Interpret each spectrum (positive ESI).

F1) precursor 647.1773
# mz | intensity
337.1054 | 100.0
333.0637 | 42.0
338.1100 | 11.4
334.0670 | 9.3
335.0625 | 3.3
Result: Candidate ion formulas, none certain: C34H31O13+ (score 0.17, explains 92%). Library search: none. Retention 233 s.

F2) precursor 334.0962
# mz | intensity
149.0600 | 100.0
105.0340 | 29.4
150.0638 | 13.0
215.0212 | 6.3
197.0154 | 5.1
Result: Candidate ion formulas, none certain: C15H17N3O4P+ (score 0.08, explains 95%). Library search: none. Retention 269 s.

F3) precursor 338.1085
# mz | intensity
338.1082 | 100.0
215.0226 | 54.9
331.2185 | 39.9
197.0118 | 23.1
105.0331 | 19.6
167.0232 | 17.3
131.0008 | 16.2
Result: Best ion formula, uncertain: C18H18NaO5+. The selected precursor is its M+1 isotope peak. Retention 283 s.

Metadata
Mass spectrometer: maXis
Preparation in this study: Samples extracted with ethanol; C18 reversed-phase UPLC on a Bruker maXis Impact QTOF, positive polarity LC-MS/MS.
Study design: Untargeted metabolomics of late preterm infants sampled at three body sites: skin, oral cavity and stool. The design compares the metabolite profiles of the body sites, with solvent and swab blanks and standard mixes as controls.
Sample metadata: run type: standard; method: C18 RP-UPLC maXis Impact positive mode; material: standard mix
Accession: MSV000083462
